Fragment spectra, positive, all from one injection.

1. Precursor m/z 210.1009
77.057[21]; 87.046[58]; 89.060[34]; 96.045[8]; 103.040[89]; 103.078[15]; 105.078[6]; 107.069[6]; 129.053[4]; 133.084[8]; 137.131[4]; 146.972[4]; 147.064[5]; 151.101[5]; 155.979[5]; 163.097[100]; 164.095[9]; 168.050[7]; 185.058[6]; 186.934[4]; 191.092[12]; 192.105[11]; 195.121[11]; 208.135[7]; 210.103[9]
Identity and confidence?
Fragments with one fitting formula: 89.060 C4H9O2+. Possible markers: 89.060 (polyethylene glycol unit). No formula scored well. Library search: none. Retention time: 60 s.

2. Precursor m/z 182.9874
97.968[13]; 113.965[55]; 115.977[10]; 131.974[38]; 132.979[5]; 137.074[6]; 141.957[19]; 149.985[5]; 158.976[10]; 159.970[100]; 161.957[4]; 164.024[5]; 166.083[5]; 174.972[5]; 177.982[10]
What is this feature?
Likely inorganic or metal-containing ion. Retention time: 63 s.

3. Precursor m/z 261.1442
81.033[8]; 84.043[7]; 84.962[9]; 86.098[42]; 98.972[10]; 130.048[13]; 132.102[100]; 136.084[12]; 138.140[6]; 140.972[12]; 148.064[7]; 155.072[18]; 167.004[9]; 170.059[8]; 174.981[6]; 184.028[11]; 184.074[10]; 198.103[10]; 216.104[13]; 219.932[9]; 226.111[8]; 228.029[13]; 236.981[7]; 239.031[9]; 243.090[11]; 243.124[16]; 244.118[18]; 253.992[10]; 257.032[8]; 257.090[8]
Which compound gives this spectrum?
Losses from the precursor: NH3 to 244.118, C5H7NO3 to 132.102. No formula scored well. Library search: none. Retention time: 104 s.

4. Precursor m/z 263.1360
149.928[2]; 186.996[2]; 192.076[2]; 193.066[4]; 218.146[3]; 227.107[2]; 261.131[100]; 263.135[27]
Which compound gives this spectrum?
Ion formula probably C12H20N2NaO3+. Another ion of the same compound would help confirm this. Retention time: 110 s.

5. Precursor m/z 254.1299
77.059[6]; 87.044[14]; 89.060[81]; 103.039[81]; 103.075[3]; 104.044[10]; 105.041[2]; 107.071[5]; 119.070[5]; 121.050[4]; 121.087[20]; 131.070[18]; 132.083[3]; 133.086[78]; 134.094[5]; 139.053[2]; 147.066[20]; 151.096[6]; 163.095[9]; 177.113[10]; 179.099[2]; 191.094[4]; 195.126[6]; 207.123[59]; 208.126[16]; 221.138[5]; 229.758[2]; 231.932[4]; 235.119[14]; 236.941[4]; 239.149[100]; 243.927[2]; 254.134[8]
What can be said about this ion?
No formula scored well. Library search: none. Retention time: 111 s.

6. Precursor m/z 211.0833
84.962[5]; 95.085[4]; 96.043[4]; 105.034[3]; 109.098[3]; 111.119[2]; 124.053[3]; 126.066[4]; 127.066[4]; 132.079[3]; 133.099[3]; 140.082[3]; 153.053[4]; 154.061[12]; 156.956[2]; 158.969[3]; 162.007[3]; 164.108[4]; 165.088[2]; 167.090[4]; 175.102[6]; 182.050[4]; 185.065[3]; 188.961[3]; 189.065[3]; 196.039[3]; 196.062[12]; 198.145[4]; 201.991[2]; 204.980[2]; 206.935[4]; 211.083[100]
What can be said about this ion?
[M+H]+ of C8H10N4O3; best candidate, uncertain: 1,3,7-trimethyluric acid, Cn1c(=O)c2c(nc(O)n2C)n(C)c1=O. Retention time: 117 s.

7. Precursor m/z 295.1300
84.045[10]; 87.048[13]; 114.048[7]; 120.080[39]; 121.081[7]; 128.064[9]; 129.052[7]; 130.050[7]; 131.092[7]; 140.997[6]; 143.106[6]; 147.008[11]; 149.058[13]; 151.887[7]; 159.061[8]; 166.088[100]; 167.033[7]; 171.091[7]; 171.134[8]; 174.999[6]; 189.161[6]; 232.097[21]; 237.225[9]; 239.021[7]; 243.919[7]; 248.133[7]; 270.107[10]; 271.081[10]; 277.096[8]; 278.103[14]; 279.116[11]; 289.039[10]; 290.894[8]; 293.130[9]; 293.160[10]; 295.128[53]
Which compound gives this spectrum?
Ion formula C14H19N2O5+; adduct and structure open. Retention time: 120 s.

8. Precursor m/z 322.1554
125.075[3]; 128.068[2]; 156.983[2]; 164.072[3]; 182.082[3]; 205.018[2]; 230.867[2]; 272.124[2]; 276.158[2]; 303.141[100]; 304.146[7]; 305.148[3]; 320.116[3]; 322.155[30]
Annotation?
Ion formula probably C19H20N3O2+. A better scan would help confirm this. Retention time: 121 s.

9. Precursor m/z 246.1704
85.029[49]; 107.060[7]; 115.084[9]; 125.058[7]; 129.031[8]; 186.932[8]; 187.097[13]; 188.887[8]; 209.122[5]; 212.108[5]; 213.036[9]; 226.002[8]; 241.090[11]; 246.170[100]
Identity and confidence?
Ion formula probably C12H24NO4+. Retention time: 123 s.

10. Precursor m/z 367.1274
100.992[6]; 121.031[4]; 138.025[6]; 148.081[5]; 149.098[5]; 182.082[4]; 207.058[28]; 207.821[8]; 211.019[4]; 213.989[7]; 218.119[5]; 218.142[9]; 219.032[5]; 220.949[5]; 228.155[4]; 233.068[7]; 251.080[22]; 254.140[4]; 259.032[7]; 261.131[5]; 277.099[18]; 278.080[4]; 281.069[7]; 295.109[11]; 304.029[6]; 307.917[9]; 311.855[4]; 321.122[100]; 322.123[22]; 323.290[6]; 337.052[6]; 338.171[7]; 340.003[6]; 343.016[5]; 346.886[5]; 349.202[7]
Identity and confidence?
Ion C18H18F3N2O3+, likely [M+H]+ of C18H17F3N2O3; structure open. A better scan would help confirm this. Retention time: 128 s.
Possible structures for C18H17F3N2O3 [M+H]+ (probability): Ridogrel, O=C(O)CCCCON=C(c1cccnc1)c1cccc(C(F)(F)F)c1 (0.25); something else (0.75)
Peaks: 149.098 C7H14FO2+; 182.082 C9H12NO3+; 207.058 C7H9F2N2O3+; 211.019 C10H5F2O3+; 259.032 C10H6F3N2O3+; 277.099 C14H14FN2O3+ (C4H4F2 lost); 321.122 C17H16F3N2O+ (CH2O2 lost)

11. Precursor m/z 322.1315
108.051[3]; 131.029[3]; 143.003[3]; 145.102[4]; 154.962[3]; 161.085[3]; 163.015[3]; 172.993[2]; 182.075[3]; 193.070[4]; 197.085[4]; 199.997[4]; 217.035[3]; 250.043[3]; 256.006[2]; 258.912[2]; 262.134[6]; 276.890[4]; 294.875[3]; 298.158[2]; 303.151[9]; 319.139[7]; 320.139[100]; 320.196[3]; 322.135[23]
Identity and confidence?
Ion formula probably C17H16N5O2+. A better scan would help confirm this. Retention time: 129 s.

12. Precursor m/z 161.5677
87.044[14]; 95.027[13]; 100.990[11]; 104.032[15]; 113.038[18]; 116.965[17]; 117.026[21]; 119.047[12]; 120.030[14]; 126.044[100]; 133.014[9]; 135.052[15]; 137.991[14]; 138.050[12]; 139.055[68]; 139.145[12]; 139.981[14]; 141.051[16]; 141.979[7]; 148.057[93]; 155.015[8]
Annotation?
No formula scored well. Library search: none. Retention time: 130 s.

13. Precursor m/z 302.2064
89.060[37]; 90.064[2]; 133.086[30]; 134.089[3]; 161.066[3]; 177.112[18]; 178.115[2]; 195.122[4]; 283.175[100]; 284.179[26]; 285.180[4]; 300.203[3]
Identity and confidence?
Probably not a sample metabolite as such: magnesium adduct ion, MgC16H31O2Na+. Retention time: 130 s.

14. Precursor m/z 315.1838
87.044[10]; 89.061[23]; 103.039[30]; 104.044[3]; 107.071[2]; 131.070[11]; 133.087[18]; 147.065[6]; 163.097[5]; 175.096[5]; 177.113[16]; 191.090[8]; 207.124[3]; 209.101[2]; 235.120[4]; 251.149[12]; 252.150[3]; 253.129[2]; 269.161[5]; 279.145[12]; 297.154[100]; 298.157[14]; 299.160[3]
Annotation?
Probably not a sample metabolite as such: magnesium adduct ion, MgC15H31O3S+. Retention time: 130 s.

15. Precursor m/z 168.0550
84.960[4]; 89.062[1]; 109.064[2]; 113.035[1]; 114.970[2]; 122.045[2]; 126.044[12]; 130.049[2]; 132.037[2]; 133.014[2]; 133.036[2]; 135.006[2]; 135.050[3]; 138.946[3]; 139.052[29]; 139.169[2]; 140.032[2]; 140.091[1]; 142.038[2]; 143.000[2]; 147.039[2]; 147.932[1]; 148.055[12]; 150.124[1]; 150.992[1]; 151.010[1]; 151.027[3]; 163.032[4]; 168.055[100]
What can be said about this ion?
Losses from the precursor: C2H2O to 126.044. No formula scored well. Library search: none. Retention time: 131 s.

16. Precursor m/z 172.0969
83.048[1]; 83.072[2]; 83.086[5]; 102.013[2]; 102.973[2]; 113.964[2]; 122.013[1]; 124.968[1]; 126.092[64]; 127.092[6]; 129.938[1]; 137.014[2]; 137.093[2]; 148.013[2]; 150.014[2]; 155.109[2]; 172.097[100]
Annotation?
Ion formula C8H14NO3+; adduct and structure open. A better scan would help confirm this. Retention time: 134 s.

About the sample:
Sample origin: Homo sapiens
MS platform: maXis impact HD
Preparation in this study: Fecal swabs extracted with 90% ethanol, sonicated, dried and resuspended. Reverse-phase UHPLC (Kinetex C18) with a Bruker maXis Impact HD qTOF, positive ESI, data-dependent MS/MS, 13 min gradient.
Sample: extract: 90% ethanol-water; method: reverse-phase C18 LC-MS, maXis Impact HD qTOF; material: stool (fecal swab)
Dataset: American Gut Phase 1 - Metabolomics
